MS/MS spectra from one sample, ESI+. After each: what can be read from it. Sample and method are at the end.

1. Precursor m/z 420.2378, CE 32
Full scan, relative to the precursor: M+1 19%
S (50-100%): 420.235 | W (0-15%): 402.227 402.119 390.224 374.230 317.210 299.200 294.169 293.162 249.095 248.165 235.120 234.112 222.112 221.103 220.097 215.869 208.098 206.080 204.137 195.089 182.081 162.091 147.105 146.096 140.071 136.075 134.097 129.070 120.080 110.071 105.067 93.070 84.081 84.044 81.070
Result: Losses from the precursor: H2O to 402.227. Small ions: 146.096 C10H12N+, 140.071 C7H10NO2+, 129.070 C10H9+, 93.070 C7H9+, 84.081 C5H10N+, 84.044 C4H6NO+, 81.070 C6H9+. Retention 539 s.

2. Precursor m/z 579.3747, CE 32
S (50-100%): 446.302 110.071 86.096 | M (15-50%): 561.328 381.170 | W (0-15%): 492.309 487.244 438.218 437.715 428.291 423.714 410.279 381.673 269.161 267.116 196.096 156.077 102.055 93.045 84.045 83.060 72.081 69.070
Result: Ion formula probably C30H51N4O7+. Confidence 0.60. The spectrum may be mixed. Retention 539 s.
Peak formulas, by exact mass: 72.081 C4H10N+; 83.060 C4H7N2+; 84.045 C4H6NO+; 86.096 C5H12N+; 93.045 C5H5N2+; 110.071 C5H8N3+; 156.077 C6H10N3O2+; 428.291 C25H38N3O3+ (C5H13NO4 lost); 446.302 C25H40N3O4+ (C5H11NO3 lost)

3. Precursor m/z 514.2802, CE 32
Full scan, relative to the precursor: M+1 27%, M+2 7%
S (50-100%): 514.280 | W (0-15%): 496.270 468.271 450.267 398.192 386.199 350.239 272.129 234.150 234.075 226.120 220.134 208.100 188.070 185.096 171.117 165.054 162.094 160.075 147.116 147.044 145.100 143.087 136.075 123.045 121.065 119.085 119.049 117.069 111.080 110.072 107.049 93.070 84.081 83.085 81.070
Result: Ion formula probably C29H40NO7+. Confidence 0.77. Retention 539 s.
Peak formulas, by exact mass: 81.070 C6H9+; 84.081 C5H10N+; 93.070 C7H9+; 107.049 C7H7O+; 111.080 C7H11O+; 117.069 C9H9+; 119.049 C8H7O+; 119.085 C9H11+; 121.065 C8H9O+; 123.045 C7H7O2+; 136.075 C8H10NO+; 147.044 C9H7O2+; 147.116 C11H15+; 165.054 C9H9O3+; 171.117 C13H15+; 185.096 C13H13O+; 188.070 C11H10NO2+; 226.120 C12H18O4+•; 272.129 C16H18NO3+; 496.270 C29H38NO6+ (H2O lost); 514.280 precursor

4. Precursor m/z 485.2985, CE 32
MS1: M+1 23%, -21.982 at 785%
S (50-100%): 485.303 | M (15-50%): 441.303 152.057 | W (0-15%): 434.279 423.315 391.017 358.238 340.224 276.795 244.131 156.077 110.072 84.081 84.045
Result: Small ions: 156.077 C6H10N3O2+, 110.072 C5H8N3+, 84.081 C5H10N+, 84.045 C4H6NO+. Commonly read as 110.072 (histidine immonium), 84.081 (lysine or pipecolate immonium), 84.045 (glutamate or glutamine fragment), though other structures fit. Retention 540 s.

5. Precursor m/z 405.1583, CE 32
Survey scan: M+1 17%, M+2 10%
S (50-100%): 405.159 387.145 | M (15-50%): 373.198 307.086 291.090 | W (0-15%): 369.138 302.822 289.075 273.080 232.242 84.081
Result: Losses from the precursor: 2 H2O to 369.138. Small ions: 84.081 C5H10N+. Retention 540 s.

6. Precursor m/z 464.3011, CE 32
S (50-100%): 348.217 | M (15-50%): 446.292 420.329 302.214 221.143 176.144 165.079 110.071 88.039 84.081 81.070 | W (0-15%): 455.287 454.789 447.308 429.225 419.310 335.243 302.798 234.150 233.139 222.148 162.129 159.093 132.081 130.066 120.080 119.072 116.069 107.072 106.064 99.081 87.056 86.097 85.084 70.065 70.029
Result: Small ions: 132.081 C9H10N+, 120.080 C8H10N+, 110.071 C5H8N3+, 99.081 C6H11O+, 88.039 C3H6NO2+, 87.056 C3H7N2O+, 86.097 C5H12N+, 84.081 C5H10N+, 81.070 C6H9+, 70.065 C4H8N+, 70.029 C3H4NO+. Commonly read as 110.071 (histidine immonium), 84.081 (lysine or pipecolate immonium), though other structures fit. The spectrum may be mixed. Retention 540 s.

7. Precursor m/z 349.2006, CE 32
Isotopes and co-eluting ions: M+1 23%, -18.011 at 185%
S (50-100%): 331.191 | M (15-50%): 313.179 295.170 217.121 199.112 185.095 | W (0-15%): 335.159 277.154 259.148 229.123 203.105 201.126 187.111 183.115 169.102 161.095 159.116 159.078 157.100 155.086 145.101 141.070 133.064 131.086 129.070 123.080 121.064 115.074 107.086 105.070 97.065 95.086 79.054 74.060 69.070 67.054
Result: Losses from the precursor: H2O to 331.191, 2 H2O to 313.179, 3 H2O to 295.170. Small ions: 145.101 C11H13+, 141.070 C11H9+, 131.086 C10H11+, 129.070 C10H9+, 123.080 C8H11O+, 107.086 C8H11+, 105.070 C8H9+, 97.065 C6H9O+, 95.086 C7H11+, 79.054 C6H7+, 74.060 C3H8NO+, 69.070 C5H9+, 67.054 C5H7+. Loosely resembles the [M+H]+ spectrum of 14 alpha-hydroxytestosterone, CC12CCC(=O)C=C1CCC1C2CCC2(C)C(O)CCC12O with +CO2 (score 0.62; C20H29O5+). Retention 540 s.

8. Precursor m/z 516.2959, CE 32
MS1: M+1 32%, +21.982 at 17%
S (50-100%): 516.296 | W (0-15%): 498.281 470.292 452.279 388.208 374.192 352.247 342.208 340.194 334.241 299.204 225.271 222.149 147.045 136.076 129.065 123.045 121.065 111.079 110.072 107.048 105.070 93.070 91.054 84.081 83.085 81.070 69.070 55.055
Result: Ion formula probably C29H42NO7+. Confidence 0.71. Retention 540 s.
Peak formulas, by exact mass: 55.055 C4H7+; 69.070 C5H9+; 81.070 C6H9+; 83.085 C6H11+; 84.081 C5H10N+; 91.054 C7H7+; 93.070 C7H9+; 105.070 C8H9+; 121.065 C8H9O+; 136.076 C8H10NO+; 222.149 C13H20NO2+; 452.279 C28H38NO4+ (CH2O2 + H2O lost); 470.292 C28H40NO5+ (CH2O2 lost); 516.296 precursor
Possible structures for C29H41NO7 [M+H]+ (probability): CCC(C)C(C(=O)O)N1Cc2c(cc(O)c3c2OC2(C3)C(C)CCC3C(C)(C)C(O)C(O)CC32C)C1=O: 0.29; not listed: 0.71

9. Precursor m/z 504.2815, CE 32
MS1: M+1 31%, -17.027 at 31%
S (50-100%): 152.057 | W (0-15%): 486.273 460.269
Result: Ion C25H38N5O6+, likely [M+H]+ of C25H37N5O6; structure open. Likely class: Fatty Acyls. Confidence 0.78. Retention 541 s.
Peak formulas, by exact mass: 152.057 C5H6N5O+; 486.273 C25H36N5O5+ (H2O lost)
Possible structures for C25H37N5O6 [M+H]+ (probability): O=C(CCCCCCC1C(=O)CC(O)C1C=CC(O)CCCCCO)Nc1nc2[nH]cnc2c(=O)[nH]1 (in silico): 0.14; not listed: 0.86

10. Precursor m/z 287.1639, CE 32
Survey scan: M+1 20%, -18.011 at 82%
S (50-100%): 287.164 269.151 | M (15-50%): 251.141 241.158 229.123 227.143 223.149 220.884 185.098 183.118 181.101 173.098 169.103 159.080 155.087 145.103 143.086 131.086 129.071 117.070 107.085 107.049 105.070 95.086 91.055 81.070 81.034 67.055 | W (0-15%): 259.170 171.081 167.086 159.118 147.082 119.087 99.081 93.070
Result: Composition C18H23O3+; not identified further. Confidence 1.00. Retention 541 s.
Peak formulas, by exact mass: 67.055 C5H7+; 81.034 C5H5O+; 81.070 C6H9+; 91.055 C7H7+ (C11H16O3 lost); 93.070 C7H9+ (C11H14O3 lost); 95.086 C7H11+ (C11H12O3 lost); 99.081 C6H11O+ (C12H12O2 lost); 105.070 C8H9+ (C10H14O3 lost); 107.049 C7H7O+ (C11H16O2 lost); 107.085 C8H11+ (C10H12O3 lost); 117.070 C9H9+ (C9H14O3 lost); 119.087 C9H11+ (C9H12O3 lost); 129.071 C10H9+ (C8H14O3 lost); 131.086 C10H11+ (C8H12O3 lost); 143.086 C11H11+ (C7H12O3 lost); 155.087 C12H11+ (C6H12O3 lost); 159.080 C11H11O+ (C7H12O2 lost); 167.086 C13H11+ (C5H12O3 lost); 171.081 C12H11O+ (C6H12O2 lost); 181.101 C14H13+ (C4H10O3 lost); 223.149 C17H19+ (CH2O2 + H2O lost); 227.143 C16H19O+ (C2H4O2 lost); 229.123 C15H17O2+ (C3H6O lost); 259.170 C17H23O2+ (CO lost); 287.164 precursor

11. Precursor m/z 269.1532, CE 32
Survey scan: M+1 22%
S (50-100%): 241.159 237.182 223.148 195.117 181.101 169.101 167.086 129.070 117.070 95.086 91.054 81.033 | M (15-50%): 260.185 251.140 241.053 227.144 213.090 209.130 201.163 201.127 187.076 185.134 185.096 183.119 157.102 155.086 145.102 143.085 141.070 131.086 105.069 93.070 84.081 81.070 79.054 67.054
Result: Losses from the precursor: CO to 241.159, CH2O2 to 223.148. Small ions: 169.101 C13H13+, 167.086 C13H11+, 155.086 C12H11+, 145.102 C11H13+, 143.085 C11H11+, 141.070 C11H9+, 131.086 C10H11+, 129.070 C10H9+, 117.070 C9H9+, 95.086 C7H11+, 93.070 C7H9+, 91.054 C7H7+, 84.081 C5H10N+, 81.070 C6H9+, 81.033 C5H5O+, 79.054 C6H7+, 67.054 C5H7+. Commonly read as 91.054 (benzyl or tropylium), 84.081 (lysine or pipecolate immonium), though other structures fit. Retention 541 s.

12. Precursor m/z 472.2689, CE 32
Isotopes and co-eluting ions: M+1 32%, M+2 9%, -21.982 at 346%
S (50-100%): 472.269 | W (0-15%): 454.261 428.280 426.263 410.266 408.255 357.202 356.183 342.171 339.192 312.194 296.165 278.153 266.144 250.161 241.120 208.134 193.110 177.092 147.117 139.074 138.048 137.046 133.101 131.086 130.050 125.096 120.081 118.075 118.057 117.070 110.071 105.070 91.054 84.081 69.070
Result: Ion formula probably C27H38NO6+. Confidence 0.87. Retention 541 s.
Peak formulas, by exact mass: 69.070 C5H9+; 84.081 C5H10N+; 91.054 C7H7+; 105.070 C8H9+; 117.070 C9H9+; 120.081 C8H10N+; 125.096 C8H13O+; 130.050 C5H8NO3+; 131.086 C10H11+; 133.101 C10H13+; 147.117 C11H15+; 208.134 C12H18NO2+; 278.153 C19H20NO+ (C8H18O5 lost); 296.165 C19H22NO2+ (C8H16O4 lost); 312.194 C17H28O5+•; 342.171 C20H24NO4+ (C7H14O2 lost); 408.255 C26H34NO3+ (CH2O2 + H2O lost); 426.263 C26H36NO4+ (CH2O2 lost); 428.280 C26H38NO4+ (CO2 lost); 454.261 C27H36NO5+ (H2O lost); 472.269 precursor

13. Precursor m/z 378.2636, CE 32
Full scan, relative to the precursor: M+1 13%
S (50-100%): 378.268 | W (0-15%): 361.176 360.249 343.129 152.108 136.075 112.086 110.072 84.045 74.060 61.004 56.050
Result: Small ions: 152.108 C9H14NO+, 110.072 C5H8N3+, 84.045 C4H6NO+, 74.060 C3H8NO+, 56.050 C3H6N+. Commonly read as 110.072 (histidine immonium), 84.045 (glutamate or glutamine fragment), though other structures fit. Retention 541 s.

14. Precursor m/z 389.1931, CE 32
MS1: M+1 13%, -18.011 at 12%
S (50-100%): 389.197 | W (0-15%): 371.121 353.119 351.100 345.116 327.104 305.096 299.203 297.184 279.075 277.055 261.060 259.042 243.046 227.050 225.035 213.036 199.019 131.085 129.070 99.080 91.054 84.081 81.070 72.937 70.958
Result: Small ions: 129.070 C10H9+, 99.080 C6H11O+, 91.054 C7H7+, 84.081 C5H10N+, 81.070 C6H9+. Retention 542 s.

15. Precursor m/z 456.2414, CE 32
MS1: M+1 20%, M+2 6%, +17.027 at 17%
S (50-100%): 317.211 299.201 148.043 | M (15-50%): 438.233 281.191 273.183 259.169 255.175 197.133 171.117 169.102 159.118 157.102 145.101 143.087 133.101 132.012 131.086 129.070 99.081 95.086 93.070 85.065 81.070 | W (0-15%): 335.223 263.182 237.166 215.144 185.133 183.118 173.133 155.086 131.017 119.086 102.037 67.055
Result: Small ions: 173.133 C13H17+, 171.117 C13H15+, 169.102 C13H13+, 157.102 C12H13+, 155.086 C12H11+, 145.101 C11H13+, 133.101 C10H13+, 131.086 C10H11+, 129.070 C10H9+, 119.086 C9H11+, 99.081 C6H11O+, 95.086 C7H11+, 93.070 C7H9+, 85.065 C5H9O+, 81.070 C6H9+, 67.055 C5H7+. Retention 542 s.

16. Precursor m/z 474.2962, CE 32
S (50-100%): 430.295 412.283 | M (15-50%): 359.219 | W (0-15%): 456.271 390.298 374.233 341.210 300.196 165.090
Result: Ion formula probably C26H40N3O5+. This scan alone may not settle the call. The spectrum may be mixed. Retention 543 s.

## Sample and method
Species: Homo sapiens
Mass spectrometer: Thermo Q Exactive HF-X Orbitrap
Material: seminal plasma
Clinical group: normal semen quality
Birth outcome: Live birth
Sample metadata: chromatography: Reversed phase; Acquity UPLC HSS T3 C18 (100 x 2.1mm, 1.8um); seminal quality: NSQ
Project: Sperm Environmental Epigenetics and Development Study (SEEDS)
